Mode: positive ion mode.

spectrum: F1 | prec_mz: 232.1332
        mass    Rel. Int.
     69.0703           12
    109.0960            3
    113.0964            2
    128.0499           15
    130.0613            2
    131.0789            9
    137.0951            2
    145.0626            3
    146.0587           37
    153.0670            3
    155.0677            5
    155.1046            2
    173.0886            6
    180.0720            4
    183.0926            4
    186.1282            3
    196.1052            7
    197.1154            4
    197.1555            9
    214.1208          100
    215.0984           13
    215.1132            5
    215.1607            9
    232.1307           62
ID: Losses from the precursor: H2O to 214.1208. Fragments with one fitting formula: 128.0499 C9H6N+, 69.0703 C5H9+. Elutes at 33 s.

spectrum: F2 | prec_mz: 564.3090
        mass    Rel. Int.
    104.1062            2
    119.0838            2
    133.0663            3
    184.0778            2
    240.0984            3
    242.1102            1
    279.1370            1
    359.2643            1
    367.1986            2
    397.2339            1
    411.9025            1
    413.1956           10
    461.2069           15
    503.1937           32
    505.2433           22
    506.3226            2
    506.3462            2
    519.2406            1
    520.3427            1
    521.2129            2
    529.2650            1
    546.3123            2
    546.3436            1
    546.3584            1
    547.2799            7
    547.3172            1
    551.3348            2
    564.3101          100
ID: Losses from the precursor: NH3 to 547.2799. Fragments with one fitting formula: 104.1062 C5H14NO+. Elutes at 70 s.

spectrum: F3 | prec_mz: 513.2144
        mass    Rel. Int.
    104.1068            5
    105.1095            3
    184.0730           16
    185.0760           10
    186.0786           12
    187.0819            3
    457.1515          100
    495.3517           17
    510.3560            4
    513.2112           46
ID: Losses from the precursor: C4H8 to 457.1515. Fragments with one fitting formula: 104.1068 C5H14NO+. Elutes at 121 s.

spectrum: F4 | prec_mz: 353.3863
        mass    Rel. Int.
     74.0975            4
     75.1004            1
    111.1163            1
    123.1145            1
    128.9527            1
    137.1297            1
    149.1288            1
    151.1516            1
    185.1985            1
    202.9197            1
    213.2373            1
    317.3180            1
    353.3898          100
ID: Fragments with one fitting formula: 111.1163 C8H15+, 74.0975 C4H12N+. Elutes at 169 s.

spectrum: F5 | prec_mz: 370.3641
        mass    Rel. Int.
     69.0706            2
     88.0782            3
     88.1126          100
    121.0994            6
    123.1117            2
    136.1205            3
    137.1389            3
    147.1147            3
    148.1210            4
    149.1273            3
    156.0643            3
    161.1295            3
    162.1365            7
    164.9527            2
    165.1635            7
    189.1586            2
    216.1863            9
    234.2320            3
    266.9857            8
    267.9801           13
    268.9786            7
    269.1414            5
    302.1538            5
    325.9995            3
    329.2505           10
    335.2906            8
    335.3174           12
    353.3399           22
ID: Fragments with one fitting formula: 165.1635 C12H21+, 88.1126 C5H14N+. Elutes at 184 s.

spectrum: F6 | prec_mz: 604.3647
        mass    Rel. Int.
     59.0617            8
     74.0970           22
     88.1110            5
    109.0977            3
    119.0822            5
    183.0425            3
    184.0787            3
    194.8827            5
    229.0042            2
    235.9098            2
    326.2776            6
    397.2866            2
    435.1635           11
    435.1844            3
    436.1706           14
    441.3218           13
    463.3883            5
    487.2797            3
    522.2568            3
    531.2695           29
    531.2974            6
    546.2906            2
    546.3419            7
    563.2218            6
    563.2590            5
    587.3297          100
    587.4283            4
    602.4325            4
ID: Fragments with one fitting formula: 88.1110 C5H14N+, 74.0970 C4H12N+. Elutes at 186 s.

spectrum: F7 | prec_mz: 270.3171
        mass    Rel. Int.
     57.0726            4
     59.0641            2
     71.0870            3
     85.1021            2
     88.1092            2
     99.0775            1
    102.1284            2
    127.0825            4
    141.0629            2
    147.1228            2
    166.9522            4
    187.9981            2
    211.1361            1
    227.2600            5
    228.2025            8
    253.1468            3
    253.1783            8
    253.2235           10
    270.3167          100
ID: Tentative composition C18H40N+. Elutes at 186 s.

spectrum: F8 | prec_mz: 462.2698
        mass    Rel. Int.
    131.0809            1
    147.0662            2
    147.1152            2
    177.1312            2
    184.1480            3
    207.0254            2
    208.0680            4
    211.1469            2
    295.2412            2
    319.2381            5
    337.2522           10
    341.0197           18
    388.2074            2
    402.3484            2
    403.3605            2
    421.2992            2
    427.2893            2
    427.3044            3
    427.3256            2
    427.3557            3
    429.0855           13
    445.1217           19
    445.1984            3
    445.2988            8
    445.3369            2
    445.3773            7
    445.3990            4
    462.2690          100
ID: Fragments with one fitting formula: 131.0809 C5H11N2O2+. Elutes at 227 s.

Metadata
Source: Mus musculus
Study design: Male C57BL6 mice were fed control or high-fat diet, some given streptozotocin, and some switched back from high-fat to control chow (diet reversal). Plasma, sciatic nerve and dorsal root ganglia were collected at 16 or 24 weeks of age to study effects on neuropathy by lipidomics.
Material: plasma
Time: 24 weeks of age
Strain: C57BL/6
Treatment: control diet
Project: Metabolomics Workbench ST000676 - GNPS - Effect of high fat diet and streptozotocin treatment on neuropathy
